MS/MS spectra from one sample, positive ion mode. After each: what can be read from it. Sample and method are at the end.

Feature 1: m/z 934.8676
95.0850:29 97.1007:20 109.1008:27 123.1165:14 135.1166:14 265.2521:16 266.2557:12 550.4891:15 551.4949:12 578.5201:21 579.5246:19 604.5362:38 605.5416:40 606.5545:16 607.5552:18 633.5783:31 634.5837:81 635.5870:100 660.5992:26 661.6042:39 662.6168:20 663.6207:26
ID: Tentative composition C59H114NO6+. What was isolated is the M+2 isotope of that ion. RT = 1784 s

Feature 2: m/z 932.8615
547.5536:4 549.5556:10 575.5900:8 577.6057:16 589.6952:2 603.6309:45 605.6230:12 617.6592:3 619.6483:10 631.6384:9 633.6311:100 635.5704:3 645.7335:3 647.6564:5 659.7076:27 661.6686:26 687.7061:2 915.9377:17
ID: Tentative composition C59H114NO6+. RT = 1787 s

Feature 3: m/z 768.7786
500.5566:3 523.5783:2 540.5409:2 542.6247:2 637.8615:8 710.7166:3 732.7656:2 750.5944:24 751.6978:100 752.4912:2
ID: Tentative composition C49H102NO4+. Another ion of the same compound would help confirm this. RT = 1787 s

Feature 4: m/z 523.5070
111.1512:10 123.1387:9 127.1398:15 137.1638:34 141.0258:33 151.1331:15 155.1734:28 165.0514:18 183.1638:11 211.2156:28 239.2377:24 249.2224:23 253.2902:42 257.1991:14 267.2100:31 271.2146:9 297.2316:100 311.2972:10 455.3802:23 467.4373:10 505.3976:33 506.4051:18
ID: Tentative composition C34H67O3+. This scan alone may not settle the call. RT = 1789 s

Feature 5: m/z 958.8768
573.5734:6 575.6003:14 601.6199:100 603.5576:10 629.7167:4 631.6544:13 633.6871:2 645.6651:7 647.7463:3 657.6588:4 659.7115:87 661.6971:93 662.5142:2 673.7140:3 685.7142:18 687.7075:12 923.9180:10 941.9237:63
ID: Tentative composition C61H116NO6+. RT = 1793 s

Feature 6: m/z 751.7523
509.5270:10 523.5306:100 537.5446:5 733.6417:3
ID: Tentative composition C49H99O4+. This scan alone may not settle the call. Much of the strong signal is not assigned to this ion. RT = 1797 s

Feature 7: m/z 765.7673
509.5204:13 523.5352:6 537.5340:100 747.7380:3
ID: Tentative composition C50H101O4+. This scan alone may not settle the call. Much of the strong signal is not assigned to this ion. RT = 1799 s

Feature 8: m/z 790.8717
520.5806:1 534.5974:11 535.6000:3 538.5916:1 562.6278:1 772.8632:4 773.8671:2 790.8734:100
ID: Tentatively N,N-dioctadecyloctadecan-1-amine oxide, CCCCCCCCCCCCCCCCCC[N+]([O-])(CCCCCCCCCCCCCCCCCC)CCCCCCCCCCCCCCCCCC or a related isomer (C54H111NO, [M+H]+). RT = 1799 s.
Chance of each structure for C54H111NO [M+H]+: N,N-dioctadecyloctadecan-1-amine oxide, CCCCCCCCCCCCCCCCCC[N+]([O-])(CCCCCCCCCCCCCCCCCC)CCCCCCCCCCCCCCCCCC 0.60; not listed 0.40
Peak formulas, by exact mass: m/z 520.5806 C36H74N+; m/z 534.5974 C37H76N+; m/z 538.5916 C36H76NO+; m/z 562.6278 C39H80N+; m/z 772.8632 C54H110N+ (loss of H2O); m/z 790.8734 C54H112NO+ precursor

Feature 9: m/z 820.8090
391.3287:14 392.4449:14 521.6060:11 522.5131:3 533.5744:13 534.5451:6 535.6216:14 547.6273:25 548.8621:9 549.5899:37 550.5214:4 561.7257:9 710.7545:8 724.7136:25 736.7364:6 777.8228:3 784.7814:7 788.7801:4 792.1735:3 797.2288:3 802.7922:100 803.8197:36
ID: Tentative composition C53H106NO4+. RT = 1808 s

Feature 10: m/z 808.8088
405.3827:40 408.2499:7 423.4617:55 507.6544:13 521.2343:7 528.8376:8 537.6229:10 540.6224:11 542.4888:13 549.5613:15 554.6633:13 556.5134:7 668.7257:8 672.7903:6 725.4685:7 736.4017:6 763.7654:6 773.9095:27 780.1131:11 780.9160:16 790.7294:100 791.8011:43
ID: Tentative composition C52H106NO4+. This scan alone may not settle the call. RT = 1811 s

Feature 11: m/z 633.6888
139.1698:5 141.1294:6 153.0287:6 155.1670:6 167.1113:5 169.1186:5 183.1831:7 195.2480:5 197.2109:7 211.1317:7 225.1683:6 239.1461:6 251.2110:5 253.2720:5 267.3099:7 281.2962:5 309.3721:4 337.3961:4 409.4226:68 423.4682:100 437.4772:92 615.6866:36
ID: Tentative composition C44H89O+. This scan alone may not settle the call. Much of the strong signal is not assigned to this ion. RT = 1815 s

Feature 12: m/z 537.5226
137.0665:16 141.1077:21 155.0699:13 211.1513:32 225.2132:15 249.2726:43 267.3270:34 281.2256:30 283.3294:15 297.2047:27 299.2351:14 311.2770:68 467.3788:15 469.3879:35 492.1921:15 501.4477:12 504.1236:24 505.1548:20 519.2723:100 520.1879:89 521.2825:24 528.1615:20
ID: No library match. Formula: undetermined. Fragments with one fitting formula: 155.0699 C8H11O3+. RT = 1818 s

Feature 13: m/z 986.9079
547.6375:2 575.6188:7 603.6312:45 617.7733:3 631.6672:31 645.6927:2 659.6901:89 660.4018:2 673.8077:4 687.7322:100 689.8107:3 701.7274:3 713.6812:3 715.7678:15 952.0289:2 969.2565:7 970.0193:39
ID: The ion is C63H120NO6+. This scan alone may not settle the call. RT = 1822 s

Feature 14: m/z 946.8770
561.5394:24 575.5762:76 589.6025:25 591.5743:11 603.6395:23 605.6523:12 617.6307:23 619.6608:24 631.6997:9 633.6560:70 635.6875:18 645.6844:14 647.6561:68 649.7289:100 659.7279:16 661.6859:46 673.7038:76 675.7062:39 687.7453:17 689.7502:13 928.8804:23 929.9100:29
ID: Tentative composition C60H116NO6+. RT = 1823 s

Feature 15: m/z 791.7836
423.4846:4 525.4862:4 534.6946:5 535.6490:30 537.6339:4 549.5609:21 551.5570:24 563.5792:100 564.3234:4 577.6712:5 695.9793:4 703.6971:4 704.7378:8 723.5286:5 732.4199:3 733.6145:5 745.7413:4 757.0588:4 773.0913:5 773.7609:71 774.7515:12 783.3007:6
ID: Tentative composition C52H103O4+. Another ion of the same compound would help confirm this. RT = 1824 s

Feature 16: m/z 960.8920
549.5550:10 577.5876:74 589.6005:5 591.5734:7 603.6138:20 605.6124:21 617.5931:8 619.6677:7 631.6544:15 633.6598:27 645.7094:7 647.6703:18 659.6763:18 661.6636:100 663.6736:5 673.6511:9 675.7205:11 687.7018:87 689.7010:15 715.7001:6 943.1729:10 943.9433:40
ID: Tentative composition C61H118NO6+. RT = 1826 s

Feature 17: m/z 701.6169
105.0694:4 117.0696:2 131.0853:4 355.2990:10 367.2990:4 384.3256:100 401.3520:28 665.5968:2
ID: Tentatively CCCCCCC(O)CCCCCCCCCCC(=O)NCc1cccc(CNC(=O)CCCCCCCCCCC(O)CCCCCC)c1 or a related isomer (C44H80N2O4, [M+H]+). Class: Fatty Acyls. RT = 1829 s.
Chance of each structure for C44H80N2O4 [M+H]+: CCCCCCC(O)CCCCCCCCCCC(=O)NCc1cccc(CNC(=O)CCCCCCCCCCC(O)CCCCCC)c1 0.53; not listed 0.47
Peak formulas, by exact mass: m/z 355.2990 C25H39O+; m/z 367.2990 C26H39O+; m/z 384.3256 C26H42NO+; m/z 401.3520 C26H45N2O+

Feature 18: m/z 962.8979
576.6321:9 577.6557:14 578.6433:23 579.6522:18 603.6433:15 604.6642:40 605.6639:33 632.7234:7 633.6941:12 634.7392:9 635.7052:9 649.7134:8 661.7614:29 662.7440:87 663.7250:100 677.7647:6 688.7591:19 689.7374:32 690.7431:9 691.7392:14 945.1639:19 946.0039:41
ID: Tentative composition C61H118NO6+. What was isolated is the M+2 isotope of that ion. RT = 1833 s

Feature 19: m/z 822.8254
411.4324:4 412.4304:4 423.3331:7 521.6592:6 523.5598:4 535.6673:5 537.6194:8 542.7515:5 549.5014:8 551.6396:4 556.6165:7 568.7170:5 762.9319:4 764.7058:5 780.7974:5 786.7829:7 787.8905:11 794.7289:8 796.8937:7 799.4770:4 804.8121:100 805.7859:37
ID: Likely the lipid Cer 53:0;O3 (C53H107NO4, [M+H]+). RT = 1834 s.
Peak formulas, by exact mass: m/z 804.8121 C53H106NO3+ (loss of H2O)

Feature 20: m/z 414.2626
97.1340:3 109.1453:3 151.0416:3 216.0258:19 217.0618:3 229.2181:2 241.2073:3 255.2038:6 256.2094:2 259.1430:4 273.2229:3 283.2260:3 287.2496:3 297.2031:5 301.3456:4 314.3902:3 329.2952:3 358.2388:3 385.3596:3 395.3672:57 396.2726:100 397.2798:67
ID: The ion is C25H36NO4+. This scan alone may not settle the call. Much of the strong signal is not assigned to this ion. RT = 1834 s

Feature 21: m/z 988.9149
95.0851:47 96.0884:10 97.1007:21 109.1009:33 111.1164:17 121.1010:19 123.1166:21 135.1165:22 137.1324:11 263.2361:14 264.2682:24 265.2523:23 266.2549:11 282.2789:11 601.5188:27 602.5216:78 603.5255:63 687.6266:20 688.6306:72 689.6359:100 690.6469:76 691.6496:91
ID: The ion is C63H120NO6+. What was isolated is the M+2 isotope of that ion. RT = 1840 s

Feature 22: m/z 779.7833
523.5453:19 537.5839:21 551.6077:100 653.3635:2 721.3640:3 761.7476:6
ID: Tentative composition C51H103O4+. This scan alone may not settle the call. RT = 1842 s

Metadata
Source given for the study: soil microbial community
MS platform: LTQ Orbitrap Velos Pro
This injection: treatment: dry soil, no rewetting; method: LC-MS/MS positive mode, reversed-phase lipidomics; material: arid grassland soil; time: 0 min after wet-up
Title: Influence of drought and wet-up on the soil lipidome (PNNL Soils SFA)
